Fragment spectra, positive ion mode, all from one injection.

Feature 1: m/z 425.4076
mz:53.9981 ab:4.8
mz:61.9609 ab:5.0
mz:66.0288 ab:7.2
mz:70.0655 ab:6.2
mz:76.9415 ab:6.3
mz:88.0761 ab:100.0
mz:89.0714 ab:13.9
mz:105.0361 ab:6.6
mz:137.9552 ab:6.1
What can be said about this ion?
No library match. Candidate ion formulas, none certain: C26H53N2O2+ 0.29. By mass alone: 89.0714 C3H9N2O+, 88.0761 C4H10NO+, 70.0655 C4H8N+. RT = 13.6 min

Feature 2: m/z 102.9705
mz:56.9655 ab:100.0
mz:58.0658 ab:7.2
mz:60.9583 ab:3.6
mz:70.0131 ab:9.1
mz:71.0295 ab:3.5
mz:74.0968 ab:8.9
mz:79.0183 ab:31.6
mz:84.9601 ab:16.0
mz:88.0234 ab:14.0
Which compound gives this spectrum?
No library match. No formula scored well. Neutral losses: H2O to 84.9601, CH2O2 to 56.9655. RT = 14.3 min

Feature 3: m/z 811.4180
mz:69.0705 ab:4.3 "C5H9+"
mz:266.0918 ab:100.0 "C15H12N3O2+"
mz:267.0952 ab:7.9
mz:278.0911 ab:5.8
mz:320.1381 ab:69.9
mz:321.1417 ab:6.6
mz:332.1375 ab:6.3
mz:334.1531 ab:30.5
mz:335.1576 ab:3.8
mz:337.1406 ab:5.8
mz:338.1481 ab:51.8
mz:339.1528 ab:4.2
mz:350.1485 ab:11.7
mz:388.2013 ab:5.4 "C24H26N3O2+"
Annotation?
Ion formula probably C48H55N6O6+. Another ion of the same compound would help confirm this. Estimated probability 0.72. RT = 9.2 min

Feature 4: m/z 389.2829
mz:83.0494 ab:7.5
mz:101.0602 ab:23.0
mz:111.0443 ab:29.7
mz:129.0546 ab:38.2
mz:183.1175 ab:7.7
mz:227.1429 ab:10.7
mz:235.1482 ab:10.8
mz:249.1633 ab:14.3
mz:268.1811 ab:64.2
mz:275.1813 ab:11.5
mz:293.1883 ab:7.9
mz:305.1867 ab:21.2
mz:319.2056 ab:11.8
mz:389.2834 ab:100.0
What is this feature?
Ion formula probably C28H37O+. Another ion of the same compound would help confirm this. RT = 12.5 min

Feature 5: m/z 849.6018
mz:267.1740 ab:19.4 "C19H23O+"
mz:268.1814 ab:18.5 "C19H24O+•"
mz:269.1884 ab:4.2
mz:425.3049 ab:100.0 "C28H41O3+"
mz:426.3080 ab:12.8
Which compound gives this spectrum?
Ion formula probably C56H81O6+. Another ion of the same compound would help confirm this. Estimated probability 0.75. RT = 10.0 min

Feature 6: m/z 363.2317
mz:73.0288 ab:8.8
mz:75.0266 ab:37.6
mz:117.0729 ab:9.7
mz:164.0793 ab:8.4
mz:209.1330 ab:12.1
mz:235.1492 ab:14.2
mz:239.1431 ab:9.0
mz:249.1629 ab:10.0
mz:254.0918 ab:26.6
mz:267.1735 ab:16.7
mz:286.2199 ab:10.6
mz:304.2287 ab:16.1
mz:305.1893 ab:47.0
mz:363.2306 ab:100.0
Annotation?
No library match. No formula scored well. By mass alone: 73.0288 C3H5O2+. RT = 9.9 min

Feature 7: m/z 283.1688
mz:69.0706 ab:9.8 "C5H9+"
mz:97.1019 ab:7.5 "C7H13+"
mz:119.0495 ab:23.2 "C8H7O+"
mz:136.8671 ab:5.8
mz:136.8786 ab:6.1
mz:150.0598 ab:5.8
mz:196.1121 ab:8.7
mz:227.1061 ab:100.0 "C15H15O2+"
mz:283.1700 ab:13.9 "C19H23O2+ precursor"
Annotation?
C19H23O2+; most likely C19H22O2 as [M+H]+. No structure assigned. Estimated probability 0.70. RT = 11.5 min

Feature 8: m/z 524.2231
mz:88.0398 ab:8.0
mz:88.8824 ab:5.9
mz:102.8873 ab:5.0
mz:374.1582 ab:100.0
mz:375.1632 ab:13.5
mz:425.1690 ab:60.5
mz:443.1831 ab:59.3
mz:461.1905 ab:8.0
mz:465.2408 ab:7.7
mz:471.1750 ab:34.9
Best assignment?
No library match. Candidate ion formulas, none certain: C24H34N3O10+ 0.12. By mass alone: 88.0398 C3H6NO2+. RT = 8.7 min

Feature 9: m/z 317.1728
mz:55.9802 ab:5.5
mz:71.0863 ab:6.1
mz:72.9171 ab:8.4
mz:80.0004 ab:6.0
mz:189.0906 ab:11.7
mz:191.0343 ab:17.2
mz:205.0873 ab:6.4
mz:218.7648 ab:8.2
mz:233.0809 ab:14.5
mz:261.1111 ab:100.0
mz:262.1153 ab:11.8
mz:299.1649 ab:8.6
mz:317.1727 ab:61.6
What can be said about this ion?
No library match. Candidate ion formulas, none certain: C19H25O4+ 0.87. The first would be C19H24O4 as [M+H]+. Assuming C19H25O4+: main product ions: 299.1649 C19H23O3+, 261.1111 C15H17O4+, 233.0809 C13H13O4+, 191.0343 C10H7O4+, 189.0906 C12H13O2+, 71.0863 C5H11+. Neutral losses: C4H8 to 261.1111. RT = 11.3 min

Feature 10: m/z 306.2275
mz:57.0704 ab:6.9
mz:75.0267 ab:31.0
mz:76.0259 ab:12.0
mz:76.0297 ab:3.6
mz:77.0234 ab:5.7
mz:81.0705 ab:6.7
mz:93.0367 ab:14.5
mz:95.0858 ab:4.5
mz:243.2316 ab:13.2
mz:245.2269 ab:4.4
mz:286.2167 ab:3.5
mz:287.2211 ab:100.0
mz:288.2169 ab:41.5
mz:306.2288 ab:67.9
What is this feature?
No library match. No formula scored well. Neutral losses: H2O to 288.2169. By mass alone: 81.0705 C6H9+, 77.0234 C2H5O3+, 57.0704 C4H9+. RT = 11.1 min

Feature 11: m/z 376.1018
mz:113.9368 ab:3.5
mz:125.8727 ab:3.2
mz:135.0438 ab:100.0 "C8H7O2+"
mz:269.0812 ab:4.2 "C16H13O4+"
mz:323.0540 ab:14.1 "C18H11O6+"
mz:341.0632 ab:26.3
mz:342.0664 ab:3.5
Identity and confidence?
Ion formula probably C18H18NO8+. Estimated probability 0.70. RT = 8.7 min

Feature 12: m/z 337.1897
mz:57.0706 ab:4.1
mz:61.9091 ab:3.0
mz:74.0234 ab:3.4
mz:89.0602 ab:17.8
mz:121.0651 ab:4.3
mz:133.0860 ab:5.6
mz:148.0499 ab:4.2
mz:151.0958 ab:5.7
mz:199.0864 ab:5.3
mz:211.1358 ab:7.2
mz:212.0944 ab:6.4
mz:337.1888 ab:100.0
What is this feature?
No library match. No formula scored well. By mass alone: 133.0860 C6H13O3+, 121.0651 C8H9O+, 89.0602 C4H9O2+, 74.0234 C2H4NO2+, 57.0706 C4H9+. RT = 10.5 min

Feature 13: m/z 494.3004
mz:212.1068 ab:66.8 "C14H14NO+"
mz:226.1222 ab:24.2 "C15H16NO+"
mz:230.1176 ab:27.2 "C14H16NO2+"
mz:280.1692 ab:72.9 "C19H22NO+"
mz:298.1793 ab:61.8 "C19H24NO2+"
mz:312.1341 ab:24.3 "C17H18N3O3+"
mz:338.1865 ab:24.6 "C20H24N3O2+"
mz:348.2304 ab:32.0 "C21H32O4+•"
mz:352.1641 ab:44.7 "C20H22N3O3+"
mz:366.2420 ab:27.4 "C24H32NO2+"
mz:370.1757 ab:71.6 "C20H24N3O4+"
mz:374.1585 ab:100.0
mz:422.2452 ab:25.9
mz:438.2394 ab:52.0 "C25H32N3O4+"
What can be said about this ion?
Ion formula probably C29H40N3O4+. Another ion of the same compound would help confirm this. Estimated probability 0.72. RT = 8.8 min

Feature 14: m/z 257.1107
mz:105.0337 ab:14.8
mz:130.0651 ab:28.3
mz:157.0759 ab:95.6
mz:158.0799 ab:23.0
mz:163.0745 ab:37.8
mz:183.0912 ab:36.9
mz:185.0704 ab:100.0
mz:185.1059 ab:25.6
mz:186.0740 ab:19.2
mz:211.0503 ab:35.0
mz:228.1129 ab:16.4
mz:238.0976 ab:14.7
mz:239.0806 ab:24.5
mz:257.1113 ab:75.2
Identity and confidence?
[M+H]+ of C14H13N3O2; best candidate, uncertain: 3-(1H-indol-3-ylmethylidene)-6-methylpiperazine-2,5-dione, CC1NC(=O)C(=Cc2c[nH]c3ccccc23)NC1=O. What was isolated is the M+1 isotope of that ion. Estimated probability 0.56. RT = 8.6 min

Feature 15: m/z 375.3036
mz:81.0703 ab:88.6 "C6H9+"
mz:107.0857 ab:93.8 "C8H11+"
mz:157.1014 ab:30.2 "C12H13+"
mz:183.1173 ab:36.7 "C14H15+"
mz:185.1324 ab:66.3 "C14H17+"
mz:197.1329 ab:29.9 "C15H17+"
mz:211.1480 ab:100.0 "C16H19+"
mz:221.1340 ab:29.6
mz:235.1484 ab:39.0 "C18H19+"
mz:249.1638 ab:33.7 "C19H21+"
mz:251.1793 ab:29.5 "C19H23+"
mz:277.1961 ab:76.0 "C21H25+"
mz:305.2273 ab:33.4 "C23H29+"
mz:375.3045 ab:60.6 "C28H39+ precursor"
Best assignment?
Ion formula probably C28H39+. Estimated probability 0.57. RT = 14.1 min

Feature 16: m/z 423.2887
mz:97.0650 ab:14.6 "C6H9O+"
mz:213.1271 ab:16.3 "C15H17O+"
mz:241.1589 ab:15.5 "C17H21O+"
mz:249.1633 ab:21.9 "C19H21+"
mz:255.1361 ab:33.4
mz:257.1534 ab:18.0 "C17H21O2+"
mz:266.1661 ab:16.5 "C19H22O+•"
mz:267.1740 ab:55.6 "C19H23O+"
mz:281.1534 ab:18.4 "C19H21O2+"
mz:305.1899 ab:16.0 "C22H25O+"
mz:307.2057 ab:21.4 "C22H27O+"
mz:319.2061 ab:24.5 "C23H27O+"
mz:365.2461 ab:39.1 "C25H33O2+"
mz:423.2889 ab:100.0 "C28H39O3+ precursor"
Annotation?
Ion formula probably C28H39O3+. Estimated probability 0.87. RT = 9.9 min

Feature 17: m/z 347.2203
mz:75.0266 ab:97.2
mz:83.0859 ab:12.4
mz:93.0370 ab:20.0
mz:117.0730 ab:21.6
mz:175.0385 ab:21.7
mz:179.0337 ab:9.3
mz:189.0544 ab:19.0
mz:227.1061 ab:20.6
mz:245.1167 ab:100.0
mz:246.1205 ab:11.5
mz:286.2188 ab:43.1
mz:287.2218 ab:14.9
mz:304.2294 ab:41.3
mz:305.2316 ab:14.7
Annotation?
Ion formula probably C21H31O4+. This spectrum alone may not be enough to confirm it. Much of the strong signal is not assigned to this ion. RT = 9.8 min

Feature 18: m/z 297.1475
mz:93.0701 ab:4.6 "C7H9+"
mz:95.0858 ab:4.2 "C7H11+"
mz:105.0337 ab:100.0 "C7H5O+"
mz:148.8127 ab:3.5
mz:149.0231 ab:11.2 "C8H5O3+"
mz:189.0909 ab:9.2 "C12H13O2+"
mz:224.1063 ab:19.6
mz:241.0841 ab:25.1
mz:297.1479 ab:3.7 "C19H21O3+ precursor"
Annotation?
Ion formula probably C19H21O3+. Estimated probability 0.64. RT = 9.1 min

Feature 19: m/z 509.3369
mz:90.0200 ab:3.3
mz:121.0650 ab:6.9 "C8H9O+"
mz:147.0802 ab:37.3 "C10H11O+"
mz:206.1181 ab:23.2 "C12H16NO2+"
mz:248.1642 ab:100.0 "C15H22NO2+"
mz:249.1682 ab:7.3
mz:304.2279 ab:26.0 "C19H30NO2+"
mz:393.8648 ab:4.7
mz:439.6631 ab:5.7
mz:453.2746 ab:74.8 "C27H37N2O4+"
mz:454.2800 ab:18.5
mz:509.3372 ab:21.4 "C31H45N2O4+ precursor"
What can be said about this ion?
Ion formula probably C31H45N2O4+. Estimated probability 0.51. RT = 10.1 min

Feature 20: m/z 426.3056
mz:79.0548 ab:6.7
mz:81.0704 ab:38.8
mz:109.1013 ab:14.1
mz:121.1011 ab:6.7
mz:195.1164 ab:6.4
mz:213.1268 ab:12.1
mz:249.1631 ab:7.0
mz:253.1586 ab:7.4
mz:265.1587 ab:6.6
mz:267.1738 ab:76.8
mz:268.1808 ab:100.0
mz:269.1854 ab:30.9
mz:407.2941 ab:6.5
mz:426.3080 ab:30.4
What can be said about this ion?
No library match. No formula scored well. By mass alone: 121.1011 C9H13+, 109.1013 C8H13+, 81.0704 C6H9+, 79.0548 C6H7+. RT = 9.9 min

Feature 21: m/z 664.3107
mz:107.0492 ab:10.6 "C7H7O+"
mz:121.0648 ab:100.0 "C8H9O+"
mz:122.0684 ab:4.1
mz:160.0754 ab:8.8 "C10H10NO+"
mz:162.0910 ab:7.8 "C10H12NO+"
mz:174.0911 ab:5.7 "C11H12NO+"
mz:176.1066 ab:5.0 "C11H14NO+"
mz:201.1028 ab:4.7 "C12H13N2O+"
mz:203.1183 ab:4.3 "C12H15N2O+"
mz:280.1334 ab:5.0 "C18H18NO2+"
mz:298.1432 ab:4.6 "C18H20NO3+"
mz:309.1580 ab:9.3
mz:327.1690 ab:4.3
mz:343.1638 ab:37.0
Best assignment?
Ion formula probably C38H42N5O6+. Estimated probability 0.82. RT = 9.2 min

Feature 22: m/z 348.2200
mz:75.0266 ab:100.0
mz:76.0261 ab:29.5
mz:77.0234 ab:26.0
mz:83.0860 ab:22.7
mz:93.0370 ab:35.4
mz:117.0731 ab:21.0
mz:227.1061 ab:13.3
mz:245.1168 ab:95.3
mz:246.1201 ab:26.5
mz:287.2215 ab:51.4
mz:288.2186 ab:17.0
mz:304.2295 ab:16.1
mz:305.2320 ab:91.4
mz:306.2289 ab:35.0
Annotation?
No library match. No formula scored well. By mass alone: 83.0860 C6H11+, 77.0234 C2H5O3+. RT = 10.8 min

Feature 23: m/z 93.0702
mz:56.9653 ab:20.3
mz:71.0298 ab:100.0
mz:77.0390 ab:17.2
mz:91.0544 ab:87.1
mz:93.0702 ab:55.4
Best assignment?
Composition C7H9+; not identified further. This scan alone may not settle the call. RT = 15.0 min

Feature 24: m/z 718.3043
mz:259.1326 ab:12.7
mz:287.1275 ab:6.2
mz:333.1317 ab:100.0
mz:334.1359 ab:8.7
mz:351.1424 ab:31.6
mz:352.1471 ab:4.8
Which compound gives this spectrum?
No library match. Candidate ion formulas, none certain: C36H48NO14+ 0.38. RT = 8.8 min

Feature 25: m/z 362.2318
mz:71.0860 ab:7.3 "C5H11+"
mz:83.0860 ab:12.5 "C6H11+"
mz:179.0336 ab:8.7 "C9H7O4+"
mz:179.1077 ab:6.0 "C11H15O2+"
mz:187.0395 ab:11.1 "C11H7O3+"
mz:189.0912 ab:35.1 "C12H13O2+"
mz:191.0336 ab:10.4 "C10H7O4+"
mz:243.1013 ab:10.2
mz:257.1153 ab:9.4
mz:261.1111 ab:100.0 "C15H17O4+"
mz:273.1109 ab:31.6
mz:299.1642 ab:15.3 "C19H23O3+"
mz:317.1720 ab:11.9
Identity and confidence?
Ion formula probably C21H32NO4+. Estimated probability 0.89. RT = 11.3 min

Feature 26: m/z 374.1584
mz:145.1010 ab:22.3 "C11H13+"
mz:173.0959 ab:35.7 "C12H13O+"
mz:187.1480 ab:20.8 "C14H19+"
mz:213.1270 ab:41.1 "C15H17O+"
mz:215.1427 ab:60.4 "C15H19O+"
mz:217.0856 ab:56.2 "C13H13O3+"
mz:219.1012 ab:31.9 "C13H15O3+"
mz:231.1376 ab:54.8 "C15H19O2+"
mz:241.1219 ab:63.1 "C16H17O2+"
mz:243.1375 ab:68.7 "C16H19O2+"
mz:259.1324 ab:100.0 "C16H19O3+"
mz:261.1480 ab:52.0 "C16H21O3+"
mz:287.1271 ab:30.1 "C17H19O4+"
mz:333.1316 ab:29.7 "C18H21O6+"
What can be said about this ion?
Ion formula probably C20H24NO6+. Estimated probability 0.86. RT = 9.3 min

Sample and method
Organisms in the study include: Bacteria, Fungi
Mass spectrometer: Q Exactive Plus
Preparation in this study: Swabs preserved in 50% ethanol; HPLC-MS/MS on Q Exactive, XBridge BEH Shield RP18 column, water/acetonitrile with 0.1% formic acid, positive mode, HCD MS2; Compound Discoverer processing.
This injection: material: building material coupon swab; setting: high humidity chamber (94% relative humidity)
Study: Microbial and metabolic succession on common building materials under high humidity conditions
